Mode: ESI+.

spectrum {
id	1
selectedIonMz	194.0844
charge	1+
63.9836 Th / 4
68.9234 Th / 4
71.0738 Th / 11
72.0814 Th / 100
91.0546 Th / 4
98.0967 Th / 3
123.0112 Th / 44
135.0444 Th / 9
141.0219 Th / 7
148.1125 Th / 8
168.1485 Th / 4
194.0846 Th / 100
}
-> Tentative composition C7H16NO3S+. Retention time: 22.0 min. CE 35.
Peak assignments: 194.0846 = precursor; 123.0112 = C3H7O3S+ loss of C4H9N; 72.0814 = C4H10N+

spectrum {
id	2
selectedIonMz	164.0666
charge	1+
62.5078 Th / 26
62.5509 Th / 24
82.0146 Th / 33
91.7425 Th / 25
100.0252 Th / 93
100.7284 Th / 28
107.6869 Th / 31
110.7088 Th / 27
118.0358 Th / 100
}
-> Reads as magnesium adduct ion (MgC6H10N3O+). Retention time: 21.7 min. CE 35.

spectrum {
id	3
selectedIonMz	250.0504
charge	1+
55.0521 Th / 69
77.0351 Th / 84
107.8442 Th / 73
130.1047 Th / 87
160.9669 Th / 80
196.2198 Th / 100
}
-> The ion is C7H17KNO4S+. This ion alone may not settle the call. Some main peaks are unassigned, so the spectrum may be mixed. Retention time: 21.8 min. CE 35.

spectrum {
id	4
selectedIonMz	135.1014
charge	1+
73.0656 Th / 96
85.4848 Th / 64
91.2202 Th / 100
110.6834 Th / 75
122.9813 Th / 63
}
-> The ion is C6H15O3+. A better scan would help confirm this. Some main peaks are unassigned, so the spectrum may be mixed. Retention time: 21.5 min. CE 35.

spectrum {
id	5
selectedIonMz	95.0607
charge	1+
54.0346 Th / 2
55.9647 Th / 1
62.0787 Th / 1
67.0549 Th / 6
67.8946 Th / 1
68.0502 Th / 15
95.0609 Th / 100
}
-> C5H7N2+; most likely C5H6N2 as [M+H]+. No structure assigned. Retention time: 21.1 min. CE 35.
Peak assignments: 95.0609 = precursor; 68.0502 = C4H6N+ loss of HCN; 54.0346 = C3H4N+ loss of C2H3N
Ranked candidates for C5H6N2 [M+H]+: 2-methylpyrazine, Cc1cnccn1 (9%); 1-Vinylimidazole, C=Cn1ccnc1 (7%); not listed (84%)

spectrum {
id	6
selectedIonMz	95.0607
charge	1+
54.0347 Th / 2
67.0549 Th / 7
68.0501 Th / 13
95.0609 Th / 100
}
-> C5H7N2+; most likely C5H6N2 as [M+H]+. No structure assigned. Retention time: 21.9 min. CE 35.
Peak assignments: 95.0609 = precursor; 68.0501 = C4H6N+ loss of HCN; 54.0347 = C3H4N+ loss of C2H3N
Ranked candidates for C5H6N2 [M+H]+: 2-methylpyrazine, Cc1cnccn1 (9%); 1-Vinylimidazole, C=Cn1ccnc1 (7%); not listed (84%)

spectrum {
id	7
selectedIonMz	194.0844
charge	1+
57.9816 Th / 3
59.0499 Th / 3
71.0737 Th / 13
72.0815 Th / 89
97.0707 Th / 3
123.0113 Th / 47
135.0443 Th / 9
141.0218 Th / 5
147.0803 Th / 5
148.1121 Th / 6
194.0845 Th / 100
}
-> Tentatively 3-[2-hydroxypropyl(methyl)amino]propane-1-sulfonic acid, CC(O)CN(C)CCCS(=O)(=O)O or a related isomer (C7H17NO4S, [M+H-H2O]+). Retention time: 21.3 min. CE 35.
Peak assignments: 194.0845 = precursor; 123.0113 = C3H7O3S+ loss of C4H9N; 72.0815 = C4H10N+
Ranked candidates for C7H17NO4S [M+H-H2O]+: 3-[2-hydroxypropyl(methyl)amino]propane-1-sulfonic acid, CC(O)CN(C)CCCS(=O)(=O)O (27%); C[N+](C)(CCO)CCCS(=O)(=O)[O-] (3%); not listed (70%)

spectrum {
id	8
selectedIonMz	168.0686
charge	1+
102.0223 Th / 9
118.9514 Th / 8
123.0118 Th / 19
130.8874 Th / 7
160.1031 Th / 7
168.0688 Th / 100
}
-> The ion is C5H14NO3S+. May be an in-source fragment. Retention time: 21.0 min. CE 35.

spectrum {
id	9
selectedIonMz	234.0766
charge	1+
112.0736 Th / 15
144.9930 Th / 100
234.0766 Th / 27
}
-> C7H17NNaO4S+; most likely C7H17NO4S as [M+Na]+. No structure assigned. Likely class: Organic sulfonic acids and derivatives. A better scan would help confirm this. Retention time: 21.5 min. CE 35.
Peak assignments: 234.0766 = precursor; 144.9930 = C3H6NaO3S+ loss of C4H11NO; 112.0736 = C4H11NNaO+
Ranked candidates for C7H17NO4S [M+Na]+: C[N+](C)(CCO)CCCS(=O)(=O)[O-] (43%); not listed (57%)

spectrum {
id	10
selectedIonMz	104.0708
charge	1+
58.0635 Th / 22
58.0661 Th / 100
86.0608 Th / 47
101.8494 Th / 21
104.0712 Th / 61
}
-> Tentative composition C4H10NO2+. Retention time: 21.9 min. CE 35.
Peak assignments: 104.0712 = precursor; 86.0608 = C4H8NO+ loss of H2O; 58.0661 = C3H8N+ loss of CH2O2

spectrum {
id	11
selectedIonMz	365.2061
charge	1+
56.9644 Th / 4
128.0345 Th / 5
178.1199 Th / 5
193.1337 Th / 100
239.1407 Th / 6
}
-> Ranked ion formulas (unconfirmed): C19H29N2O5+ 0.44. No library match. Retention time: 21.8 min. CE 35.

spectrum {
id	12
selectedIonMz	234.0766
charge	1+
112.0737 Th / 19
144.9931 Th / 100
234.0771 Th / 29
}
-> C7H17NNaO4S+; most likely C7H17NO4S as [M+Na]+. No structure assigned. Retention time: 21.1 min. CE 35.
Peak assignments: 234.0771 = precursor; 144.9931 = C3H6NaO3S+ loss of C4H11NO; 112.0737 = C4H11NNaO+
Ranked candidates for C7H17NO4S [M+Na]+: C[N+](C)(CCO)CCCS(=O)(=O)[O-] (33%); not listed (67%)

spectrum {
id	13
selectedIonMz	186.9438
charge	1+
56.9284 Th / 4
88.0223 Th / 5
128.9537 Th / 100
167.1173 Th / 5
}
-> Reads as inorganic or metal-containing ion. Retention time: 21.4 min. CE 35.

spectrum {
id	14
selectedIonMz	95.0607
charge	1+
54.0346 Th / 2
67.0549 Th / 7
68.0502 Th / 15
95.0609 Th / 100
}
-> C5H7N2+; most likely C5H6N2 as [M+H]+. No structure assigned. Retention time: 21.5 min. CE 35.
Peak assignments: 95.0609 = precursor; 68.0502 = C4H6N+ loss of HCN; 54.0346 = C3H4N+ loss of C2H3N
Ranked candidates for C5H6N2 [M+H]+: 2-methylpyrazine, Cc1cnccn1 (9%); 1-Vinylimidazole, C=Cn1ccnc1 (7%); not listed (84%)

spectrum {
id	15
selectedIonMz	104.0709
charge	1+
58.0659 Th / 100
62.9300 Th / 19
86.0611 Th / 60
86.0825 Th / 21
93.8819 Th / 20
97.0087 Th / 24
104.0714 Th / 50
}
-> The ion is C4H10NO2+. A better scan would help confirm this. Retention time: 21.1 min. CE 35.
Peak assignments: 104.0714 = precursor; 86.0611 = C4H8NO+ loss of H2O; 58.0659 = C3H8N+ loss of CH2O2
Ranked candidates for C4H9NO2 [M+H]+: 2-(dimethylamino)-2-hydroxyacetaldehyde, CN(C)C(O)C=O (27%); 1-amino-1-hydroxybutan-2-one, CCC(=O)C(N)O (6%); Dimethylglycine, CN(C)CC(=O)O (5%); not listed (62%)

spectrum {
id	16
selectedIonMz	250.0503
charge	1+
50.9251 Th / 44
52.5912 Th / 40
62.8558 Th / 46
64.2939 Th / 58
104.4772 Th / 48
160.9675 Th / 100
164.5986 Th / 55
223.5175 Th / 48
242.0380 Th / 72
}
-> The ion is C7H17KNO4S+. This ion alone may not settle the call. Some main peaks are unassigned, so the spectrum may be mixed. Retention time: 21.4 min. CE 35.

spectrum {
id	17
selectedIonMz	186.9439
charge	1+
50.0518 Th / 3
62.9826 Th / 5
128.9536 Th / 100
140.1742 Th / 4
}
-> Reads as inorganic or metal-containing ion. Retention time: 21.8 min. CE 35.

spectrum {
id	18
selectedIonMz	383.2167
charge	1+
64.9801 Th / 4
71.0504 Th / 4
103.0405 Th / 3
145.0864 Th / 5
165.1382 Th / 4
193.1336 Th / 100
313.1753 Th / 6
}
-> Ranked ion formulas (unconfirmed): C19H31N2O6+ 0.59. Top candidate: [M+H]+ of C19H30N2O6. If C19H31N2O6+: peaks explained: 313.1753 C15H25N2O5+, 193.1336 C11H17N2O+, 165.1382 C10H17N2+, 145.0864 C7H13O3+. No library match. Retention time: 21.1 min. CE 35.

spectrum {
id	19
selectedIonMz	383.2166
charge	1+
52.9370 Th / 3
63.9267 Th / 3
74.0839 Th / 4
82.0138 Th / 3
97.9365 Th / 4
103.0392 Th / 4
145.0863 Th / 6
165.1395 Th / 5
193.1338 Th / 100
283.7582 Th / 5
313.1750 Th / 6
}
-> Ranked ion formulas (unconfirmed): C19H31N2O6+ 0.47. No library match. Retention time: 21.5 min. CE 35.

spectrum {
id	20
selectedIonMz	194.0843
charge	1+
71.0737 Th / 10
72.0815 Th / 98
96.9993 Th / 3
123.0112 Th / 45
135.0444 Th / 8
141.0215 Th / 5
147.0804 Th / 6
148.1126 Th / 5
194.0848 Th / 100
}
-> Tentatively 3-[2-hydroxypropyl(methyl)amino]propane-1-sulfonic acid, CC(O)CN(C)CCCS(=O)(=O)O or a related isomer (C7H17NO4S, [M+H-H2O]+). Retention time: 21.6 min. CE 35.
Peak assignments: 194.0848 = precursor; 123.0112 = C3H7O3S+ loss of C4H9N; 72.0815 = C4H10N+
Ranked candidates for C7H17NO4S [M+H-H2O]+: 3-[2-hydroxypropyl(methyl)amino]propane-1-sulfonic acid, CC(O)CN(C)CCCS(=O)(=O)O (27%); C[N+](C)(CCO)CCCS(=O)(=O)[O-] (3%); not listed (70%)

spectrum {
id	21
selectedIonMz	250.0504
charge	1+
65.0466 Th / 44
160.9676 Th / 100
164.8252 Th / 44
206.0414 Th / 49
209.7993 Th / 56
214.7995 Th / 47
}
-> The ion is C7H17KNO4S+. This ion alone may not settle the call. Some main peaks are unassigned, so the spectrum may be mixed. Retention time: 21.0 min. CE 35.

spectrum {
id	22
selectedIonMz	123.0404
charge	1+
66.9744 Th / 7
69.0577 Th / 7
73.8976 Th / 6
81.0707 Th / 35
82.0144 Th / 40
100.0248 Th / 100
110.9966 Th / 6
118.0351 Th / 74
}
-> Reads as magnesium adduct ion (MgC4H7N2O+). Retention time: 21.3 min. CE 35.

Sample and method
Source: Homo sapiens
Acquired on: Thermo Q Exactive Orbitrap
Study design: Primary NK cells from human blood and mouse spleen were profiled by metabolomics either freshly isolated or after 3 days of IL-2/IL-15 culture. The design compares naive and cytokine-activated NK cells.
Preparation in this study: Cells rinsed in ice-cold ammonium acetate, extracted with 80% methanol, dried, resuspended in water/acetonitrile; ZIC-pHILIC HILIC column, Q-Exactive, polarity switching, MS1 resolution 70,000.
Treatment: IL-2 and IL-15 stimulation
Time: day 3
Material: primary NK cells from blood
Dataset: Primary human and mouse NK cell metabolomics
Accession: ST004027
